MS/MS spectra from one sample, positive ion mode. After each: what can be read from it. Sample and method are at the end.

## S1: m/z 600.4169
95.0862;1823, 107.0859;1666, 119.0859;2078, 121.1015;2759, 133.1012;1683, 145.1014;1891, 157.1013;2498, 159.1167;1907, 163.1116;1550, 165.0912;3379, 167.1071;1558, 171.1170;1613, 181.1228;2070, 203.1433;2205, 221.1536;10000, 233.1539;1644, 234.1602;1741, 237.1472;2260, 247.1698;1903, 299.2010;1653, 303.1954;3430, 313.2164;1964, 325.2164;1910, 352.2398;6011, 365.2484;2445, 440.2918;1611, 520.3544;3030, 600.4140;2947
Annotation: Low-mass fragments fit 171.1170 C13H15+, 167.1071 C10H15O2+, 163.1116 C11H15O+, 159.1167 C12H15+, 157.1013 C12H13+, 145.1014 C11H13+, 133.1012 C10H13+, 121.1015 C9H13+, 119.0859 C9H11+, 107.0859 C8H11+, 95.0862 C7H11+. RT 499 s.

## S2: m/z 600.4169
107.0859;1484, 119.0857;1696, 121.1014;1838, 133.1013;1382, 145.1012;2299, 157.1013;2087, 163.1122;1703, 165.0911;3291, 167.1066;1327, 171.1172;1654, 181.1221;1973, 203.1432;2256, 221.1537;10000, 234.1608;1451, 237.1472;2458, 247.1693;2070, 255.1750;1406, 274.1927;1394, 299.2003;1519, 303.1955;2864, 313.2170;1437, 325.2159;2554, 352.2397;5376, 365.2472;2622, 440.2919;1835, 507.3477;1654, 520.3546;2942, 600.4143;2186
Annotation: Low-mass fragments fit 171.1172 C13H15+, 163.1122 C11H15O+, 157.1013 C12H13+, 145.1012 C11H13+, 133.1013 C10H13+, 121.1014 C9H13+, 119.0857 C9H11+, 107.0859 C8H11+. RT 498 s.

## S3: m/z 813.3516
95.0860;151 <C7H11+>, 109.0289;523 <C6H5O2+>, 109.1015;253 <C8H13+>, 127.0391;80 <C6H7O3+>, 145.9699;71, 169.0497;446 <C8H9O4+>, 184.0731;511 <C9H12O4+•>, 191.0315;1874 <C8H8NaO4+>, 209.0423;124 <C8H10NaO5+>, 214.1355;81, 251.0531;642 <C10H12NaO6+>, 293.0625;371, 321.1309;109 <C15H22NaO6+>, 346.9991;77, 381.1533;210 <C17H26NaO8+>, 395.1702;214 <C20H27O8+>, 399.1643;345, 413.1779;355 <C18H30NaO9+>, 423.1626;602 <C19H28NaO9+>, 437.1766;640 <C29H25O4+>, 441.1727;838 <C19H30NaO10+>, 446.0864;94, 455.1907;929, 519.2969;382 <C29H43O8+>, 534.2637;300, 535.2762;800 <C25H43O12+>, 669.2355;95 <C29H42NaO16+>, 813.3538;10000 <C37H58NaO18+ (precursor)>
Annotation: Best ion formula, uncertain: C37H58NaO18+. RT 498 s.

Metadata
Species named by the depositors: Viridiplantae
Acquired on: Orbitrap Fusion
Sample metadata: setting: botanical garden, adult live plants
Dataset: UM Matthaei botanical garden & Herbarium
